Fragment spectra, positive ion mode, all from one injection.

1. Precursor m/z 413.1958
strong (>30%): 119.0872 133.0648 [C9H9O+] 267.1225 [C14H19O5+] 285.1330 [C14H21O6+]
medium (5-30%): 83.0502 [C5H7O+] 101.0607 [C5H9O2+] 107.0500 [C7H7O+] 107.0867 129.0560 134.0696 149.0612 219.1776 301.1454 323.1853 341.2012
weak (<5%): 89.0611 111.0456 120.0903 279.1257
Identity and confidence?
C24H29O6+; most likely C24H28O6 as [M+H]+. No structure assigned. A better scan would help confirm this. Retention 4.7 min.

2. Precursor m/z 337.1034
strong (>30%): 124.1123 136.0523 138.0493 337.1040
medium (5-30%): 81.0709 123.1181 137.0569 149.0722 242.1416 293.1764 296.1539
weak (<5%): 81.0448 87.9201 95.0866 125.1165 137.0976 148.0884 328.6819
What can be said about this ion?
Best ion formula, uncertain: C18H18NaO5+. This ion alone may not settle the call. Retention 4.7 min.

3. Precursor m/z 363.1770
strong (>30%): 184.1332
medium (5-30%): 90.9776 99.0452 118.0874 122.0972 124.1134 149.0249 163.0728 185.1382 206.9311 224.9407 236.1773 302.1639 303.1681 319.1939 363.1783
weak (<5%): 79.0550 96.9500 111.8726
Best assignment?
Composition C18H28NaO6+; not identified further. This ion alone may not settle the call. Much of the strong signal is not assigned to this ion. Retention 4.7 min.

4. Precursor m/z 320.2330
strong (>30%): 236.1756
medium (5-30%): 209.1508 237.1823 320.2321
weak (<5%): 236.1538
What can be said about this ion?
Candidate ion formulas, none certain: C18H30N3O2+ 0.12. Retention 4.8 min.

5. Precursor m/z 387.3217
strong (>30%): 115.0869 [C5H11N2O+]
medium (5-30%): 116.0718 351.3074 369.3181
weak (<5%): 89.0607 116.0912 133.0881 141.0670 [C6H9N2O2+] 191.1078 387.3245 [C21H43N2O4+ (precursor)]
What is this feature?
C21H43N2O4+; most likely C21H42N2O4 as [M+H]+. No structure assigned. Likely class: Carboxylic acids and derivatives. A better scan would help confirm this. Retention 4.8 min.

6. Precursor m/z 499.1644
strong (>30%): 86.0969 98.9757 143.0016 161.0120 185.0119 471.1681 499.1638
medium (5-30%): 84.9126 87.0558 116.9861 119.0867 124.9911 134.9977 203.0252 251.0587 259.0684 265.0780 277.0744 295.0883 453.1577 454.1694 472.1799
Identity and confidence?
Fragments with one fitting formula: 87.0558 C3H7N2O+, 86.0969 C5H12N+. Retention 4.9 min.

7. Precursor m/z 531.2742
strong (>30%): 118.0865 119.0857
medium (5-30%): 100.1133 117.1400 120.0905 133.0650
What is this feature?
Fragments with one fitting formula: 119.0857 C9H11+, 118.0865 C5H12NO2+. Retention 4.9 min.

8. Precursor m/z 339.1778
strong (>30%): 133.0652 [C9H9O+] 227.0521 [C8H12NaO6+] 339.1783 [C16H28NaO6+ (precursor)]
medium (5-30%): 81.0712 95.0866 [C7H11+] 123.0819 123.1186 134.0696 137.0973 [C9H13O+] 145.1024 [C11H13+] 169.0116 [C5H6NaO5+] 171.1180 [C13H15+] 228.0592 239.7257 252.0112 322.2508
Identity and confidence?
Best ion formula, uncertain: C16H28NaO6+. This ion alone may not settle the call. Retention 5.0 min.

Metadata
Listed for the study as a whole: Homo sapiens, environmental samples
MS platform: Orbitrap (Q-Exactive)
Study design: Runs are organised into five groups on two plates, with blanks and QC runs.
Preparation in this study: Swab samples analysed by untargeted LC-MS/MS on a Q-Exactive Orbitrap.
Sample: material: swab
Repository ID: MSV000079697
